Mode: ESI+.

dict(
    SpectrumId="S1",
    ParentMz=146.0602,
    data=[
    (65.039, 20, "C5H5+ loss of C4H3NO"),
    (69.033, 10, "C4H5O+ loss of C5H3N"),
    (77.039, 21, "C6H5+ loss of C3H3NO"),
    (84.079, 28),
    (86.059, 21),
    (91.053, 24),
    (103.053, 15),
    (105.046, 25),
    (117.060, 12),
    (118.065, 23, "C8H8N+ loss of CO"),
    (128.050, 100, "C9H6N+ loss of H2O"),
    (129.045, 13),
    (129.054, 10),
    (146.060, 83, "C9H8NO+ precursor")
]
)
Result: The ion is C9H8NO+. Likely class: Quinolines and derivatives. This scan alone may not settle the call. Retention time: 2.5 min.

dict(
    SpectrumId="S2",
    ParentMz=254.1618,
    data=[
    (70.064, 59),
    (91.054, 44, "C7H7+"),
    (93.048, 10),
    (98.062, 16),
    (119.049, 26, "C8H7O+"),
    (122.099, 21),
    (125.071, 20, "C6H9N2O+"),
    (136.076, 99, "C8H10NO+"),
    (137.079, 30),
    (194.129, 62, "C10H16N3O+ loss of CH4N2O"),
    (195.113, 100, "C10H15N2O2+ loss of CH5N3"),
    (212.143, 16),
    (220.106, 11),
    (254.161, 64, "C11H20N5O2+ precursor")
]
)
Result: Best ion formula, uncertain: C11H20N5O2+. Retention time: 2.6 min.
Possible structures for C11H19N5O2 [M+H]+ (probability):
  Verpacamide A, NC(N)=NCCCC1NC(=O)C2CCCN2C1=O 33%
  none of these 67%

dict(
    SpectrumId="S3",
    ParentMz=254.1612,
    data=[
    (70.065, 45, "C4H8N+"),
    (84.081, 22, "C5H10N+"),
    (91.054, 36, "C7H7+"),
    (97.077, 16, "C5H9N2+"),
    (98.061, 40, "C5H8NO+"),
    (110.072, 23, "C5H8N3+"),
    (122.096, 14, "C8H12N+"),
    (136.077, 70, "C8H10NO+"),
    (167.120, 21),
    (194.129, 46, "C10H16N3O+ loss of CH4N2O"),
    (195.112, 100, "C10H15N2O2+ loss of CH5N3"),
    (196.117, 12),
    (198.931, 11),
    (254.159, 30, "C11H20N5O2+ precursor")
]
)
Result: C11H20N5O2+; most likely C11H19N5O2 as [M+H]+. No structure assigned. Retention time: 2.6 min.
Possible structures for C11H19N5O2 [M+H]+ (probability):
  Verpacamide A, NC(N)=NCCCC1NC(=O)C2CCCN2C1=O 38%
  none of these 62%

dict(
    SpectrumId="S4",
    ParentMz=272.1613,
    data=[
    (69.070, 12, "C5H9+"),
    (70.064, 18),
    (71.068, 6),
    (84.045, 7, "C4H6NO+"),
    (84.081, 9, "C5H10N+"),
    (86.096, 14, "C5H12N+"),
    (99.043, 6),
    (102.056, 6, "C4H8NO2+"),
    (112.113, 100, "C7H14N+"),
    (130.065, 12, "C9H8N+"),
    (142.051, 13, "C6H8NO3+"),
    (156.102, 7, "C8H14NO2+"),
    (159.076, 30, "C6H11N2O3+"),
    (261.077, 7)
]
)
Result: Best ion formula, uncertain: C12H22N3O4+. This scan alone may not settle the call. Retention time: 2.5 min.

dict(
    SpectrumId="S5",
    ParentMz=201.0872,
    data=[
    (55.054, 7, "C4H7+"),
    (70.065, 11, "C4H8N+"),
    (71.067, 4),
    (84.044, 100, "C4H6NO+"),
    (85.046, 5),
    (90.055, 24, "C3H8NO2+")
]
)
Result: The ion is C8H13N2O4+. Likely class: Carboxylic acids and derivatives. This scan alone may not settle the call. Retention time: 2.5 min.

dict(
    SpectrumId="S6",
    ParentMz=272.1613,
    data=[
    (57.032, 11),
    (69.069, 19, "C5H9+"),
    (70.065, 29, "C4H8N+"),
    (72.079, 22),
    (83.085, 13, "C6H11+"),
    (84.995, 9),
    (86.097, 23, "C5H12N+"),
    (96.044, 10, "C5H6NO+"),
    (110.070, 12),
    (112.113, 100, "C7H14N+"),
    (114.053, 16),
    (159.077, 38, "C6H11N2O3+"),
    (173.092, 29, "C7H13N2O3+ loss of C5H9NO"),
    (255.137, 9)
]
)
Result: The ion is C12H22N3O4+. This scan alone may not settle the call. Retention time: 2.5 min.
Possible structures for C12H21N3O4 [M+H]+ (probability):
  Val-Pro-Gly, CC(C)C(N)C(=O)N1CCCC1C(=O)NCC(=O)O 13%
  none of these 87%

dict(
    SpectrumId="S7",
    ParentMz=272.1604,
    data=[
    (69.070, 21, "C5H9+"),
    (70.064, 74),
    (72.079, 12),
    (86.097, 55, "C5H12N+"),
    (112.113, 100, "C7H14N+"),
    (125.071, 13, "C6H9N2O+"),
    (130.065, 15, "C9H8N+"),
    (141.105, 13),
    (149.025, 13),
    (159.076, 30, "C6H11N2O3+"),
    (160.074, 12),
    (173.092, 55, "C7H13N2O3+ loss of C5H9NO"),
    (174.098, 13),
    (175.124, 19)
]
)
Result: C12H22N3O4+; most likely C12H21N3O4 as [M+H]+. No structure assigned. Retention time: 2.5 min.
Possible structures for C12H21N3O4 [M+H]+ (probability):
  Val-Pro-Gly, CC(C)C(N)C(=O)N1CCCC1C(=O)NCC(=O)O 21%
  none of these 79%

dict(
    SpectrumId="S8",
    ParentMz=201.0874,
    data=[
    (53.938, 7),
    (56.048, 14),
    (70.067, 7),
    (72.079, 11),
    (84.044, 100, "C4H6NO+"),
    (84.080, 22, "C5H10N+"),
    (86.096, 20, "C5H12N+"),
    (90.055, 41, "C3H8NO2+"),
    (105.043, 7),
    (111.058, 7),
    (130.065, 7),
    (155.082, 10, "C7H11N2O2+ loss of CH2O2"),
    (171.045, 8),
    (174.056, 8)
]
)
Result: The ion is C8H13N2O4+. Likely class: Carboxylic acids and derivatives. This scan alone may not settle the call. Retention time: 2.5 min.
Possible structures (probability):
  2-[[(2S)-5-oxopyrrolidine-2-carbonyl]amino]propanoic acid, CC(NC(=O)C1CCC(=O)N1)C(=O)O as [M+H]+ 35%
  r-glutamyl alanine, CC(NC(=O)C(N)CCC(=O)O)C(=O)O as [M+H-H2O]+ 9%
  none of these 56%

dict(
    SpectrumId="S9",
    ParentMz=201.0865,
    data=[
    (56.050, 19, "C3H6N+"),
    (70.066, 20, "C4H8N+"),
    (72.080, 14, "C4H10N+"),
    (82.064, 10),
    (84.044, 100, "C4H6NO+"),
    (85.049, 11),
    (86.096, 32, "C5H12N+"),
    (90.056, 40, "C3H8NO2+"),
    (113.040, 10),
    (126.075, 17),
    (149.058, 10),
    (155.083, 15),
    (157.076, 14),
    (184.063, 12)
]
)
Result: Best ion formula, uncertain: C8H13N2O4+. Likely class: Carboxylic acids and derivatives. Retention time: 2.5 min.
Possible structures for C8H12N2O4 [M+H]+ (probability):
  2-[[(2S)-5-oxopyrrolidine-2-carbonyl]amino]propanoic acid, CC(NC(=O)C1CCC(=O)N1)C(=O)O 19%
  none of these 81%

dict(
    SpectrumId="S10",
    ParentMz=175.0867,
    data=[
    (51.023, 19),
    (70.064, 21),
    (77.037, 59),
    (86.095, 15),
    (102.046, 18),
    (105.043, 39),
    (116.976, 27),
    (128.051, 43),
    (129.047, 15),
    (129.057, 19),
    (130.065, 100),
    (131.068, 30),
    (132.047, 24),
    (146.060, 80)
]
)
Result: The ion is C10H11N2O+. This scan alone may not settle the call. Retention time: 2.5 min.

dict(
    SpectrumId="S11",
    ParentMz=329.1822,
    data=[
    (56.050, 7, "C3H6N+"),
    (70.065, 100, "C4H8N+"),
    (72.079, 26),
    (84.046, 18),
    (84.080, 18),
    (119.035, 7),
    (133.060, 9),
    (136.063, 8),
    (150.057, 8),
    (169.135, 10),
    (213.087, 20, "C9H13N2O4+"),
    (217.086, 7),
    (230.114, 36, "C9H16N3O4+ loss of C5H9NO"),
    (251.116, 10)
]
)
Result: Best ion formula, uncertain: C14H25N4O5+. Retention time: 2.5 min.
Possible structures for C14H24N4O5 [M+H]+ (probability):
  CC(C)C(N)C(=O)N1CCCC1C(=O)NCC(=O)NCC(=O)O 18%
  Val-Pro-Asn, CC(C)C(N)C(=O)N1CCCC1C(=O)NC(CC(N)=O)C(=O)O 15%
  Asn-Pro-Val, CC(C)C(NC(=O)C1CCCN1C(=O)C(N)CC(N)=O)C(=O)O 5%
  none of these 62%

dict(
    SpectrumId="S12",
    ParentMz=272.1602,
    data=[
    (56.050, 18, "C3H6N+"),
    (70.065, 26, "C4H8N+"),
    (71.068, 9),
    (84.044, 8, "C4H6NO+"),
    (84.081, 11, "C5H10N+"),
    (86.097, 29, "C5H12N+"),
    (112.112, 100, "C7H14N+"),
    (129.101, 11),
    (137.064, 9),
    (143.047, 11),
    (159.078, 24),
    (185.094, 10),
    (244.141, 8),
    (255.134, 8, "C12H19N2O4+ loss of NH3")
]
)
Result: Best ion formula, uncertain: C12H22N3O4+. Retention time: 2.5 min.

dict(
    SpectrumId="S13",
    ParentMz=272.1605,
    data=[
    (56.050, 29, "C3H6N+"),
    (70.064, 20),
    (72.080, 22),
    (84.043, 11),
    (84.080, 35, "C5H10N+"),
    (86.096, 33, "C5H12N+"),
    (112.112, 100, "C7H14N+"),
    (113.116, 16),
    (124.039, 12, "C6H6NO2+"),
    (130.064, 11, "C9H8N+"),
    (142.053, 11, "C9H6N2+•"),
    (159.076, 38, "C6H11N2O3+"),
    (173.094, 20, "C10H11N3+•"),
    (258.160, 11)
]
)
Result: Best ion formula, uncertain: C12H22N3O4+. Retention time: 2.5 min.

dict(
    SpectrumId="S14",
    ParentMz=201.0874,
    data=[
    (56.049, 14, "C3H6N+"),
    (70.064, 7),
    (84.044, 100, "C4H6NO+"),
    (85.047, 8),
    (90.055, 30, "C3H8NO2+"),
    (155.085, 6)
]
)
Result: The ion is C8H13N2O4+. Likely class: Carboxylic acids and derivatives. This scan alone may not settle the call. Retention time: 2.5 min.

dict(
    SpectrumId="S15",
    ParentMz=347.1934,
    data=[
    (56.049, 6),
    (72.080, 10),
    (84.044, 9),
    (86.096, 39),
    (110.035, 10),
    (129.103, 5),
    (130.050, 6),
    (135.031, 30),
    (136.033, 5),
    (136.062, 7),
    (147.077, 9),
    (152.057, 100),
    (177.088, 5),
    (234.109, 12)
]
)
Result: C14H27N4O6+; most likely C14H26N4O6 as [M+H]+. No structure assigned. Retention time: 2.5 min.

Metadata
Species: Pseudomonas aeruginosa
Mass spectrometer: timsTOF Pro
Preparation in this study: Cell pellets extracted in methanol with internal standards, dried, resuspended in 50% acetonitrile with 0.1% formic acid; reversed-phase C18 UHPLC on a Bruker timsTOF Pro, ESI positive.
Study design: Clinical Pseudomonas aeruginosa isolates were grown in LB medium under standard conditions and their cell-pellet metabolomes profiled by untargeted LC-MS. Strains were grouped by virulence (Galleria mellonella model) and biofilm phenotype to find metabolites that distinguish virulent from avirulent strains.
Run details: time: grown to OD600 about 2; strain: isolate CH2706; method: reversed-phase C18 LC-MS, ESI positive, timsTOF Pro; material: bacterial cell pellet; extract: methanol; medium: LB medium
Study: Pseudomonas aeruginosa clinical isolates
Tags: Pseudomonas aeruginosa
MassIVE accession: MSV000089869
